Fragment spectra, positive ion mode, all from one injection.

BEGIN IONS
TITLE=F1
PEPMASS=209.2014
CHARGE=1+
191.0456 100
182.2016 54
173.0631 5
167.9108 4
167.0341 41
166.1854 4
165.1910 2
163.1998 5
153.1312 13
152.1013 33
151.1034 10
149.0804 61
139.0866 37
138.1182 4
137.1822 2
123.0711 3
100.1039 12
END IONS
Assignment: The ion is C13H25N2+. A better scan would help confirm this. Some main peaks are unassigned, so the spectrum may be mixed. Elutes at 1189 s.

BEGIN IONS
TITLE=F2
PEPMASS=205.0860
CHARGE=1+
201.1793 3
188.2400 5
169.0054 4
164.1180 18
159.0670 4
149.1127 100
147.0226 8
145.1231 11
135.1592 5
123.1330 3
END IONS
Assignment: Tentative composition C12H13O3+. A better scan would help confirm this. Some main peaks are unassigned, so the spectrum may be mixed. Elutes at 1157 s.

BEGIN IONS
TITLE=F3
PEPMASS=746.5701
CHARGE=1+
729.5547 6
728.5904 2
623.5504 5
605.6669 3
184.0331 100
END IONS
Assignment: Tentative composition C41H81NO8P+. A better scan would help confirm this. Elutes at 1168 s.

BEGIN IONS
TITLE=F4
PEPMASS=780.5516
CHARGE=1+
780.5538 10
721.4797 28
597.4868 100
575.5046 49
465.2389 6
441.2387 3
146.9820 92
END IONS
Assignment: Likely formula C42H80NO8P ([M+Na]+, ion C42H80NNaO8P+). Elutes at 1127 s.
Peak assignments: 780.5538 C42H80NNaO8P+ (precursor) | 721.4797 C39H71NaO8P+ | 575.5046 C37H67O4+ | 465.2389 C23H39NaO6P+ | 146.9820 C2H5NaO4P+

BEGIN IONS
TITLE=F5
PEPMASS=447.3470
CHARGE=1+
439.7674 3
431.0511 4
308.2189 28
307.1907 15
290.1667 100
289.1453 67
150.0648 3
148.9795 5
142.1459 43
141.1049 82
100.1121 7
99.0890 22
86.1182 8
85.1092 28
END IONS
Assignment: Tentative composition C28H47O4+. A better scan would help confirm this. Some main peaks are unassigned, so the spectrum may be mixed. Elutes at 1159 s.

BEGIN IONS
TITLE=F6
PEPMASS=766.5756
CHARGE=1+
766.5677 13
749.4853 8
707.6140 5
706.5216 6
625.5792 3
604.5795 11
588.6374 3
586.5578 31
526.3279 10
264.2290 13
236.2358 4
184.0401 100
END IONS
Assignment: A weak lead: PC 36:3, C44H82NO8P, [M+H-H2O]+. A better scan would help confirm this. Elutes at 1175 s.
Peak assignments: 766.5677 C44H81NO7P+ (precursor) | 586.5578 C39H72NO2+ | 526.3279 C28H49NO6P+ | 184.0401 C11H6NO2+

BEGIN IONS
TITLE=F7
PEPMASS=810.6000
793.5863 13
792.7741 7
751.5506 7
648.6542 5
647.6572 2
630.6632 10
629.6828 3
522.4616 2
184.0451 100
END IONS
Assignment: The ion is C46H85NO8P+. A better scan would help confirm this. Elutes at 1176 s.

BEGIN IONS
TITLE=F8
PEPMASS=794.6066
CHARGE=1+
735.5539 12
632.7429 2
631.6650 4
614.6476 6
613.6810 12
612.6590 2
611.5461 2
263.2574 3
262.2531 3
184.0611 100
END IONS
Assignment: Probably PC O-38:5, C46H84NO7P, as [M+H]+. Another ion of the same compound would help confirm this. Elutes at 1192 s.
Peak assignments: 184.0611 C8H10NO4+

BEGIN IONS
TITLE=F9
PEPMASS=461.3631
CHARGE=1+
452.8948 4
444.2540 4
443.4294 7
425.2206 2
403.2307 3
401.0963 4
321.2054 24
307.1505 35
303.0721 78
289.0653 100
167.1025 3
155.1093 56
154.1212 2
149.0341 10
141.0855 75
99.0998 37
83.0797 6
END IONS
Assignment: The ion is C29H49O4+. A better scan would help confirm this. Some main peaks are unassigned, so the spectrum may be mixed. Elutes at 1194 s.

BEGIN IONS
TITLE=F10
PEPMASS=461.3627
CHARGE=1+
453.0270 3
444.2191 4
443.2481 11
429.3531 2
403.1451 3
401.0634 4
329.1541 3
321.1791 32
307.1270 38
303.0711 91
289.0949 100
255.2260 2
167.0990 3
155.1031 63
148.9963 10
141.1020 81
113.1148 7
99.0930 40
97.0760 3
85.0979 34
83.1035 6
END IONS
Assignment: The ion is C29H49O4+. A better scan would help confirm this. Some main peaks are unassigned, so the spectrum may be mixed. Elutes at 1135 s.

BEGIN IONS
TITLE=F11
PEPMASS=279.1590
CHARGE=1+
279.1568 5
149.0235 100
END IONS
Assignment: Likely formula C16H22O4 ([M+H]+, ion C16H23O4+). Elutes at 1159 s.
Peak assignments: 279.1568 C16H23O4+ (precursor) | 149.0235 C8H5O3+
Chance of each structure for C16H22O4 [M+H]+: Octyl hydrogen phthalate, CCCCCCCCOC(=O)c1ccccc1C(=O)O: 0.28 | Dibutyl phthalate, CCCCOC(=O)c1ccccc1C(=O)OCCCC: 0.07 | Diisobutyl phthalate, CC(C)COC(=O)c1ccccc1C(=O)OCC(C)C: 0.06 | something else: 0.59

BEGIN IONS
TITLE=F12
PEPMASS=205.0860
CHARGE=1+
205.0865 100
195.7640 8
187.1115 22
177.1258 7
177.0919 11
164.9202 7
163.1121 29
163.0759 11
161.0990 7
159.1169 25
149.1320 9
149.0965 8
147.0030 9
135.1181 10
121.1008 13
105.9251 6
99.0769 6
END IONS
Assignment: Tentative composition C12H13O3+. A better scan would help confirm this. Elutes at 1194 s.

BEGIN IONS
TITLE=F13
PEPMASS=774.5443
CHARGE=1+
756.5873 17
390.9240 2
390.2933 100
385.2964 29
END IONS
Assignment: The ion is C45H77NO7P+. Likely class: Glycerophospholipids. A better scan would help confirm this. Elutes at 1180 s.

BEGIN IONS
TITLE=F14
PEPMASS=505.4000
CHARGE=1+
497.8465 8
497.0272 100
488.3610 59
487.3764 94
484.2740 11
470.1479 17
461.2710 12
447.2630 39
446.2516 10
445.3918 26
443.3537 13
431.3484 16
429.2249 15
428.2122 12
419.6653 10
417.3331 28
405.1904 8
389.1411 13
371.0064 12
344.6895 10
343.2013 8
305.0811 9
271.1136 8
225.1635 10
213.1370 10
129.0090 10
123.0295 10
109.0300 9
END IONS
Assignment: Tentative composition C30H53N2O4+. A better scan would help confirm this. Elutes at 1130 s.

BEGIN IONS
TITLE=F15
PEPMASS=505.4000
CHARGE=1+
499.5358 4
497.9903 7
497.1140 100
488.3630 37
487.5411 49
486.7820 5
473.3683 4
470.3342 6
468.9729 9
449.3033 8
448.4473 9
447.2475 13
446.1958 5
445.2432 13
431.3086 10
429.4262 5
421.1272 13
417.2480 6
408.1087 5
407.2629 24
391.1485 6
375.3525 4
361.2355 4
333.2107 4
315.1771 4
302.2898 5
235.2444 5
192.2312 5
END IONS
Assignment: Tentative composition C30H53N2O4+. A better scan would help confirm this. Elutes at 1160 s.

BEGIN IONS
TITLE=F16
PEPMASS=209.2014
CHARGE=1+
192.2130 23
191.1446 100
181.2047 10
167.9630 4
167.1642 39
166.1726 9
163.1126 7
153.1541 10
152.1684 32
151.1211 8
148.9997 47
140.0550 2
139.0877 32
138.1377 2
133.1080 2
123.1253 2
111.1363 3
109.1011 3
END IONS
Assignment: The ion is C13H25N2+. A better scan would help confirm this. Elutes at 1165 s.

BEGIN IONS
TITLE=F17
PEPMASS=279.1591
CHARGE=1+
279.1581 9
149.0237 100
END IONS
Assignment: Likely formula C16H22O4 ([M+H]+, ion C16H23O4+). Elutes at 1183 s.
Peak assignments: 279.1581 C16H23O4+ (precursor) | 149.0237 C8H5O3+
Chance of each structure for C16H22O4 [M+H]+: Dibutyl phthalate, CCCCOC(=O)c1ccccc1C(=O)OCCCC: 0.30 | Octyl hydrogen phthalate, CCCCCCCCOC(=O)c1ccccc1C(=O)O: 0.07 | Diisobutyl phthalate, CC(C)COC(=O)c1ccccc1C(=O)OCC(C)C: 0.06 | something else: 0.57

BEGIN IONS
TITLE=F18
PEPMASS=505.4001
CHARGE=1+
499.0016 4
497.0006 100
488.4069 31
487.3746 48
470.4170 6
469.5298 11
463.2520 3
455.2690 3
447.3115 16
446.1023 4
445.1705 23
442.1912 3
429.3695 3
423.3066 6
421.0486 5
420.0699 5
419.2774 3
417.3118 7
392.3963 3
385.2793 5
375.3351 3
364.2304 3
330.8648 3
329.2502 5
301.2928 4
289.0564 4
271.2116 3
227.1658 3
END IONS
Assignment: Tentative composition C30H53N2O4+. A better scan would help confirm this. Some main peaks are unassigned, so the spectrum may be mixed. Elutes at 1185 s.

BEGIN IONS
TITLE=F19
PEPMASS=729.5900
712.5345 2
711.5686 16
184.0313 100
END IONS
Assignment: Likely formula C41H81N2O6P ([M+H]+, ion C41H82N2O6P+). A better scan would help confirm this. Elutes at 1124 s.

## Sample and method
Organism or sample type: Homo sapiens
Mass spectrometer: LTQ Velos ETD
Preparation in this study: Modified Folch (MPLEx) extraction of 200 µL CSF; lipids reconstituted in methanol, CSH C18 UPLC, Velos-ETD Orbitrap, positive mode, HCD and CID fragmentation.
Material: cerebrospinal fluid
Method: lipidomics LC-MS/MS positive mode
Clinical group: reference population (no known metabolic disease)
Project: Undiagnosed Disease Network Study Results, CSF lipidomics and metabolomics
Tags: metabolomics, lipidomics, rare disease, undiagnosed diseases, cerebrospinal fluid
